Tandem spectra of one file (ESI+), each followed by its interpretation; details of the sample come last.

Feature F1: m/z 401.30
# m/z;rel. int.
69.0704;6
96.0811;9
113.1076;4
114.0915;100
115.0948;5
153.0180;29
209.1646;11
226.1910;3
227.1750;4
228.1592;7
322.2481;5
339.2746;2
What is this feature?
Small ions: 114.0915 C6H12NO+, 96.0811 C6H10N+, 69.0704 C5H9+. Retention time: 2.6 min.

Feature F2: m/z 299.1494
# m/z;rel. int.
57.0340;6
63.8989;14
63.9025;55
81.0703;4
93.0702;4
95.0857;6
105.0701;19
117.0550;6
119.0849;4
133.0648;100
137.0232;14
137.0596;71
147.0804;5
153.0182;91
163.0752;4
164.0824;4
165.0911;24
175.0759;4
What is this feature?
Small ions: 117.0550 C5H9O3+, 105.0701 C8H9+, 95.0857 C7H11+, 57.0340 C3H5O+. Retention time: 2.7 min.

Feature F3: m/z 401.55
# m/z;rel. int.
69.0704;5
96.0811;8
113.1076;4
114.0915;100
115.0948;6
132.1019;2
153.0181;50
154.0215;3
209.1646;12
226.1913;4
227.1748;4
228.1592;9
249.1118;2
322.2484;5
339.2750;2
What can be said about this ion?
Small ions: 114.0915 C6H12NO+, 96.0811 C6H10N+. Retention time: 2.6 min.

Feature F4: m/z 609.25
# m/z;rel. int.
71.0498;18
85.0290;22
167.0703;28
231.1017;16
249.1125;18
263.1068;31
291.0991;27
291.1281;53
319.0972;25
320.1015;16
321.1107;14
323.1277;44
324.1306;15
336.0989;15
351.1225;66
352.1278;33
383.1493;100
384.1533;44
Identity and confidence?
Small ions: 85.0290 C4H5O2+, 71.0498 C4H7O+. Retention time: 2.8 min.

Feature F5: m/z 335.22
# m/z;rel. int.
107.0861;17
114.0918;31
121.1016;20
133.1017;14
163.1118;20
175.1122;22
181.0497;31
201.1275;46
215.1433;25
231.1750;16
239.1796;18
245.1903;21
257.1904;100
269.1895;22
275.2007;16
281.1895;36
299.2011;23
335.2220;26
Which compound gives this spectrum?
Small ions: 114.0918 C6H12NO+, 107.0861 C8H11+. Retention time: 2.7 min.

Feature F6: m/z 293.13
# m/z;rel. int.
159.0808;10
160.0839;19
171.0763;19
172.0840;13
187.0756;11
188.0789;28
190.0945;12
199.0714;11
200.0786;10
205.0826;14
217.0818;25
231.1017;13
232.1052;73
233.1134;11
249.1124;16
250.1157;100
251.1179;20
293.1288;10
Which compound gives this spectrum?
Unassigned. Retention time: 2.8 min.

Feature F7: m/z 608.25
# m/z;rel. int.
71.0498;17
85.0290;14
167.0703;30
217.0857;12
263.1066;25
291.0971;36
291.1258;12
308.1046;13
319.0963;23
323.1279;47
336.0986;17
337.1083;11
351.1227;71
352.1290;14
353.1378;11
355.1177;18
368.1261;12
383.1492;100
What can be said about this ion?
Small ions: 85.0290 C4H5O2+, 71.0498 C4H7O+. Retention time: 2.8 min.

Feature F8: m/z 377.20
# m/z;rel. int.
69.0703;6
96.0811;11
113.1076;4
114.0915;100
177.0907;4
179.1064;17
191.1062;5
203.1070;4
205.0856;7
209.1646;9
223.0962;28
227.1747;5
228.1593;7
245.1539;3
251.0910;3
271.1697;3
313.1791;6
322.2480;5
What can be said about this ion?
Small ions: 114.0915 C6H12NO+, 96.0811 C6H10N+, 69.0703 C5H9+. Retention time: 2.6 min.

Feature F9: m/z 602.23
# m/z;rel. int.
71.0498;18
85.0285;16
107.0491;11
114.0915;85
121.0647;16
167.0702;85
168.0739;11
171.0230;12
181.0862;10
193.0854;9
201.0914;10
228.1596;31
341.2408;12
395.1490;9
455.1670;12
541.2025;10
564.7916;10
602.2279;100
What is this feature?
Ion C29H38NaO12+, likely [M+Na]+ of C29H38O12; structure open. The selected precursor is its M+1 isotope peak. Retention time: 2.8 min.

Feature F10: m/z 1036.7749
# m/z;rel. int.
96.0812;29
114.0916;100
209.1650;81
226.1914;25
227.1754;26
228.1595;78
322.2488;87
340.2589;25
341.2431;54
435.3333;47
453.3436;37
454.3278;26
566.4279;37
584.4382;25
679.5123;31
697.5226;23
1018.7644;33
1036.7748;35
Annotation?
Small ions: 114.0916 C6H12NO+, 96.0812 C6H10N+. Retention time: 2.3 min.

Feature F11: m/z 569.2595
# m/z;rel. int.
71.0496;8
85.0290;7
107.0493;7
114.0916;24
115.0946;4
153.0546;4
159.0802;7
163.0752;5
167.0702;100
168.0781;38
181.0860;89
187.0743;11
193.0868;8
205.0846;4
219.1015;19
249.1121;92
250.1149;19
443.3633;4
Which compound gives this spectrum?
Small ions: 114.0916 C6H12NO+, 107.0493 C7H7O+, 85.0290 C4H5O2+, 71.0496 C4H7O+. Retention time: 2.3 min.

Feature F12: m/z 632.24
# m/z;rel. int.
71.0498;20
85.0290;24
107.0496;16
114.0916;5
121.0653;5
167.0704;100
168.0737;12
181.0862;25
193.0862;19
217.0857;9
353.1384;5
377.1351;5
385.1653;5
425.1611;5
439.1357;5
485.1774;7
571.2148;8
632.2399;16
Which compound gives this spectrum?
Ion C30H40NaO13+, likely [M+Na]+ of C30H40O13; structure open. Class: Lignan glycosides. The selected precursor is its M+1 isotope peak. Retention time: 2.8 min.

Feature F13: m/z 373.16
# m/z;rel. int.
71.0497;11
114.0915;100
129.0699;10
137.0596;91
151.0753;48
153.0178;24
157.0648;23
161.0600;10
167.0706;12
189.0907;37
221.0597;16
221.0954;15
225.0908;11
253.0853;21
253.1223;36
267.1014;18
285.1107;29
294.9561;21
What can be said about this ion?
Small ions: 129.0699 C10H9+, 114.0915 C6H12NO+, 71.0497 C4H7O+. Retention time: 2.7 min.

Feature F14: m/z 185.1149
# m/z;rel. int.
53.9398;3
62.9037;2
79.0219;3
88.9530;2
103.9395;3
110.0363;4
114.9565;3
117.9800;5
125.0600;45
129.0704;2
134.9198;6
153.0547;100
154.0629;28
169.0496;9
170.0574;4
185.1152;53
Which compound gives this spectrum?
Small ions: 125.0600 C7H9O2+. Retention time: 2.4 min.

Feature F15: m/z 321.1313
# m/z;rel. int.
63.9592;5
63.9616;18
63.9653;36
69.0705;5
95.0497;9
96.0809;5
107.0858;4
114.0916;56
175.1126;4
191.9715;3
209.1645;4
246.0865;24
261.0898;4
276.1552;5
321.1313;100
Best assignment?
Small ions: 114.0916 C6H12NO+, 107.0858 C8H11+, 96.0809 C6H10N+, 95.0497 C6H7O+, 69.0705 C5H9+. Retention time: 2.7 min.

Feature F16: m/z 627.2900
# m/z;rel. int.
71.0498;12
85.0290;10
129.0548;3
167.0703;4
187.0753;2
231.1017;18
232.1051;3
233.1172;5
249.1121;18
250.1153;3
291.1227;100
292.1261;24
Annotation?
Small ions: 85.0290 C4H5O2+, 71.0498 C4H7O+. Retention time: 2.8 min.

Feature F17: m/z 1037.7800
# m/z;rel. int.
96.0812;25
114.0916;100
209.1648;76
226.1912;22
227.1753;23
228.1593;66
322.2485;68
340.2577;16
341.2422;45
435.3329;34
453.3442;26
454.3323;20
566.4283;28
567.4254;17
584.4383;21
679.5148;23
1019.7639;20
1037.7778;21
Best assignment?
Small ions: 114.0916 C6H12NO+, 96.0812 C6H10N+. Retention time: 2.3 min.

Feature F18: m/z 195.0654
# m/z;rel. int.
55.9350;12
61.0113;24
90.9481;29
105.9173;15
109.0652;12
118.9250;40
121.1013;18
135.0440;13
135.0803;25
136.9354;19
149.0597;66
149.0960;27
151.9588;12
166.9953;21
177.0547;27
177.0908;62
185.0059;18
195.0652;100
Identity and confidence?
Small ions: 109.0652 C7H9O+. Retention time: 2.3 min.

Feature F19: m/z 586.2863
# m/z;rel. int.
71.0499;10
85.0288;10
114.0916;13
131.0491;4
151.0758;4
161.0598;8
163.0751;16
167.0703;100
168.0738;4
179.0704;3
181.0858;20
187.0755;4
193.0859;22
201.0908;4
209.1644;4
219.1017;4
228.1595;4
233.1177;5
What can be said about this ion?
Small ions: 114.0916 C6H12NO+, 85.0288 C4H5O2+, 71.0499 C4H7O+. Retention time: 2.3 min.

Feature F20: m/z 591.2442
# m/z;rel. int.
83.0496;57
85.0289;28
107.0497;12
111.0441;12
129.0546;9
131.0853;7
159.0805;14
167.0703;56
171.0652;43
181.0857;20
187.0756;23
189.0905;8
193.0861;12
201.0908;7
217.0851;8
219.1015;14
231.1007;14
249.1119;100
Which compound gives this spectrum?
Small ions: 129.0546 C6H9O3+, 111.0441 C6H7O2+, 107.0497 C7H7O+, 85.0289 C4H5O2+, 83.0496 C5H7O+. Retention time: 2.5 min.

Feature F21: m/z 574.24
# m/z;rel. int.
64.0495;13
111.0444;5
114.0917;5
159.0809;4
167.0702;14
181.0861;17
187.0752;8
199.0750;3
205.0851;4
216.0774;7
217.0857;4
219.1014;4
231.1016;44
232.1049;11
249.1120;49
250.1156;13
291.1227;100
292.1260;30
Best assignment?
Unassigned. Retention time: 2.8 min.

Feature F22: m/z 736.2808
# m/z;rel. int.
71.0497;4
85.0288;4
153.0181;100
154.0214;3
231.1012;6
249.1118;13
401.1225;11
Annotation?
No annotation. Retention time: 2.5 min.

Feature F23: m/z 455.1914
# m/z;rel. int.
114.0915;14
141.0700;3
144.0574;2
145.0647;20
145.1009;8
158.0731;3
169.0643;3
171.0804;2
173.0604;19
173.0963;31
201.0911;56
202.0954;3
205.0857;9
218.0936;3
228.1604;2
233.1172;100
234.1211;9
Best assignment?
Small ions: 145.1009 C11H13+, 114.0915 C6H12NO+. Retention time: 2.8 min.

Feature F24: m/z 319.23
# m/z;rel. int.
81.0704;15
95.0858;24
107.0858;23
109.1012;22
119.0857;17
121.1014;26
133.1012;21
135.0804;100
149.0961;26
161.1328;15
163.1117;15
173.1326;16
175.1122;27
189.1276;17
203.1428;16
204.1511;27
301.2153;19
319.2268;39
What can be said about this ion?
Small ions: 119.0857 C9H11+, 109.1012 C8H13+, 107.0858 C8H11+, 95.0858 C7H11+, 81.0704 C6H9+. Retention time: 2.7 min.

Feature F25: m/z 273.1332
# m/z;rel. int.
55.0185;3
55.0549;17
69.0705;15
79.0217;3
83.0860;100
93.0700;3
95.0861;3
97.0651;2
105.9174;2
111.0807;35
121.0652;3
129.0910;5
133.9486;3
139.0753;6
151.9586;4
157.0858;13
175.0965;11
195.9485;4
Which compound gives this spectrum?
Small ions: 111.0807 C7H11O+, 83.0860 C6H11+, 69.0705 C5H9+, 55.0549 C4H7+. Retention time: 2.5 min.

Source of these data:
Organism or sample type: Euphorbiaceae
MS platform: Q-Exactive Plus
Preparation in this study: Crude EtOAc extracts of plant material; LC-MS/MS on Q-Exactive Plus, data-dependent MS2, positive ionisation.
Extract: ethyl acetate
Setting: New Caledonia
Material: plant crude extract
Method: Q-Exactive Plus, ddMS2, positive mode
Dataset: New Caledonian Euphorbiaceae part2
